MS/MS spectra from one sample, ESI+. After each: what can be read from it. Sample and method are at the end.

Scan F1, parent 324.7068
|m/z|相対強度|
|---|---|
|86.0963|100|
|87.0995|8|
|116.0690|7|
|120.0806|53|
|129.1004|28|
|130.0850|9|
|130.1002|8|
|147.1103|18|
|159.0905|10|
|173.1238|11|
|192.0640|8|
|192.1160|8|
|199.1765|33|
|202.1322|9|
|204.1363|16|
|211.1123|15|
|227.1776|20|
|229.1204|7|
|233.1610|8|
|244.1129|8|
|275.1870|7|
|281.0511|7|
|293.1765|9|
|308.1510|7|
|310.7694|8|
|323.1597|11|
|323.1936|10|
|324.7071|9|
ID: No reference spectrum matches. Formula: undetermined. By mass alone: 120.0806 C8H10N+, 86.0963 C5H12N+. Elutes at 159 s.

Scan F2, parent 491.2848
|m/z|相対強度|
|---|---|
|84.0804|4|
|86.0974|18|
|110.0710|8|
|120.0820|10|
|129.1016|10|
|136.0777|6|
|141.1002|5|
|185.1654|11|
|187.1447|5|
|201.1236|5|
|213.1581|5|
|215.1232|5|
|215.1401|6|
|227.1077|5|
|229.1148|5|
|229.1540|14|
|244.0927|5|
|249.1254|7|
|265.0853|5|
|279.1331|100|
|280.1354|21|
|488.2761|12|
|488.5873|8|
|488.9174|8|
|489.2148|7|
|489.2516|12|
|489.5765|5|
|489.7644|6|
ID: Ion formula probably C25H39N4O6+. Confidence 0.81. Elutes at 157 s.
Assigned peaks: m/z 279.1331 C14H19N2O4+ | m/z 265.0853 C17H13O3+ | m/z 244.0927 C9H14N3O5+ | m/z 229.1540 C11H21N2O3+ | m/z 229.1148 C5H17N4O6+ | m/z 201.1236 C9H17N2O3+ | m/z 187.1447 C9H19N2O2+ | m/z 185.1654 C10H21N2O+ | m/z 129.1016 C6H13N2O+ | m/z 110.0710 C5H8N3+ | m/z 84.0804 C5H10N+

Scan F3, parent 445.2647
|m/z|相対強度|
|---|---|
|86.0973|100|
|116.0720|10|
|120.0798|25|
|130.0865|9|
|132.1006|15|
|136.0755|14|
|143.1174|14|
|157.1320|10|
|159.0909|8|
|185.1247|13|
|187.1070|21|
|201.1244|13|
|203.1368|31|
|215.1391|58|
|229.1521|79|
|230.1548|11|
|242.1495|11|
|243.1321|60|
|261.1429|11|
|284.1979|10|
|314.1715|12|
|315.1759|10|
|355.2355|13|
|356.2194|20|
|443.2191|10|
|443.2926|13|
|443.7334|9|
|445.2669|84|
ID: Ion C20H37N4O7+, likely [M+H]+ of C20H36N4O7; structure open. Confidence 0.85. Elutes at 159 s.
Assigned peaks: m/z 445.2669 C20H37N4O7+ precursor | m/z 355.2355 C19H33NO5+• | m/z 314.1715 C14H24N3O5+ | m/z 261.1429 C11H21N2O5+ | m/z 243.1321 C11H19N2O4+ | m/z 242.1495 C11H20N3O3+ | m/z 215.1391 C10H19N2O3+ | m/z 187.1070 C8H15N2O3+ | m/z 159.0909 C10H11N2+ | m/z 143.1174 C7H15N2O+ | m/z 136.0755 C8H10NO+ | m/z 130.0865 C6H12NO2+ | m/z 120.0798 C8H10N+

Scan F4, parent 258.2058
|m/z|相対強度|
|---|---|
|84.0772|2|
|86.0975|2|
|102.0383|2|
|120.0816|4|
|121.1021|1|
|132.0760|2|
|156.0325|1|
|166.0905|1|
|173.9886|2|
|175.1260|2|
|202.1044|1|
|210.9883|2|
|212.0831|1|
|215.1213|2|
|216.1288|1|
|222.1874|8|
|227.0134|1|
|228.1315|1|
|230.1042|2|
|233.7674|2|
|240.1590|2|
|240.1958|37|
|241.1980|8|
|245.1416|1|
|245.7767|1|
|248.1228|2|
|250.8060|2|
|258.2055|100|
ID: Ion C14H28NO3+, likely [M+H]+ of C14H27NO3; structure open. Confidence 0.80. Elutes at 157 s.
Assigned peaks: m/z 258.2055 C14H28NO3+ precursor | m/z 240.1958 C14H26NO2+

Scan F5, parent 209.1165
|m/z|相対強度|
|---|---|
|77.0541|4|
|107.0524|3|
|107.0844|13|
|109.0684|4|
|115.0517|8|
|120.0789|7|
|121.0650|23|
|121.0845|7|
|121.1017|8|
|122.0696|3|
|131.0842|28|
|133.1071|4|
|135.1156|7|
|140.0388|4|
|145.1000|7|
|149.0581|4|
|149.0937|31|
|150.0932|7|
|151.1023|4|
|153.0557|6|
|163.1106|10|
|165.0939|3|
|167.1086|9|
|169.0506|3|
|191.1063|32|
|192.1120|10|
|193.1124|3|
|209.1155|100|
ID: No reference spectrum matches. Formula: undetermined. Neutral losses: H2O to 191.1063, CH2O2 to 163.1106, CH2O2 + H2O to 145.1000, C2H2O3 to 135.1156. By mass alone: 145.1000 C11H13+, 135.1156 C10H15+, 121.1017 C9H13+, 121.0650 C8H9O+, 107.0844 C8H11+. Elutes at 157 s.

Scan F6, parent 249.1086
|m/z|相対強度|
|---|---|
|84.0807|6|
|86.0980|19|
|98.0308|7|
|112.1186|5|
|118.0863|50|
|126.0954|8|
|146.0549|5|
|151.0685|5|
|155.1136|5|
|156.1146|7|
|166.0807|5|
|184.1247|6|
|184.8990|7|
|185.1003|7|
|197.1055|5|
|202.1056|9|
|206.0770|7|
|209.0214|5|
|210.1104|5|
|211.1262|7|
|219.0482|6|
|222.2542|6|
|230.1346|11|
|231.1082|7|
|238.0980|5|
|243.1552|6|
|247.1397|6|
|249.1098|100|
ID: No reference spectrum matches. Formula: undetermined. By mass alone: 118.0863 C5H12NO2+, 84.0807 C5H10N+. Elutes at 158 s.

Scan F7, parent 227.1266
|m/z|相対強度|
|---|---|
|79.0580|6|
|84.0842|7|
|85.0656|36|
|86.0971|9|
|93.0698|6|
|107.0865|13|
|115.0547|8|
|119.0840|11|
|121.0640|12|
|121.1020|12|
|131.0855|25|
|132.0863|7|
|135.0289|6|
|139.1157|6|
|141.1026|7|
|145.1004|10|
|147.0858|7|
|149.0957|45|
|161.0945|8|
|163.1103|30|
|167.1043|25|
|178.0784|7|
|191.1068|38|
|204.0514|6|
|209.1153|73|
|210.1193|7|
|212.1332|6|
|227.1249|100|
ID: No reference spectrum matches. Formula: undetermined. Neutral losses: H2O to 209.1153, 2 H2O to 191.1068, CH2O2 + H2O to 163.1103. By mass alone: 93.0698 C7H9+, 86.0971 C5H12N+. Elutes at 159 s.

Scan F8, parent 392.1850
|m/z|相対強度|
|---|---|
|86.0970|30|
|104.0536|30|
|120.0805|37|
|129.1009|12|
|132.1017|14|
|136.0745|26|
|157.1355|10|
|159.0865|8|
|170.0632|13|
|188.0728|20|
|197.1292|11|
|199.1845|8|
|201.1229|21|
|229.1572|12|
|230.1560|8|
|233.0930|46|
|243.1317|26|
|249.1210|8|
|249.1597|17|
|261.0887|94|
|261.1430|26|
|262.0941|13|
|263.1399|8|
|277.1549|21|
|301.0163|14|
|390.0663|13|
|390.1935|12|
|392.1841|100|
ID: Ion formula probably C16H30N3O6S+. Confidence 0.57. Elutes at 157 s.
Chance of each structure for C16H29N3O6S [M+H]+: Met-Glu-Ile, CCC(C)C(NC(=O)C(CCC(=O)O)NC(=O)C(N)CCSC)C(=O)O, p=0.14 | Met-Glu-Leu, CSCCC(N)C(=O)NC(CCC(=O)O)C(=O)NC(CC(C)C)C(=O)O, p=0.12 | Glu-Met-Ile, CCC(C)C(NC(=O)C(CCSC)NC(=O)C(N)CCC(=O)O)C(=O)O, p=0.07 | Glu-Met-Leu, CSCCC(NC(=O)C(N)CCC(=O)O)C(=O)NC(CC(C)C)C(=O)O, p=0.05 | none of these, p=0.62
Assigned peaks: m/z 392.1841 C16H30N3O6S+ precursor | m/z 277.1549 C15H21N2O3+ | m/z 263.1399 C14H19N2O3+ | m/z 261.0887 C10H17N2O4S+ | m/z 249.1597 C14H21N2O2+ | m/z 230.1560 C12H24NOS+ | m/z 229.1572 C14H19N3+• | m/z 201.1229 C9H17N2O3+ | m/z 197.1292 C10H17N2O2+ | m/z 188.0728 C8H14NO2S+ | m/z 170.0632 C8H12NOS+ | m/z 136.0745 C8H10NO+ | m/z 132.1017 C6H14NO2+ | m/z 120.0805 C8H10N+ | m/z 104.0536 C4H10NS+ | m/z 86.0970 C5H12N+

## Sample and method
Source: Mus musculus
MS platform: maXis
Preparation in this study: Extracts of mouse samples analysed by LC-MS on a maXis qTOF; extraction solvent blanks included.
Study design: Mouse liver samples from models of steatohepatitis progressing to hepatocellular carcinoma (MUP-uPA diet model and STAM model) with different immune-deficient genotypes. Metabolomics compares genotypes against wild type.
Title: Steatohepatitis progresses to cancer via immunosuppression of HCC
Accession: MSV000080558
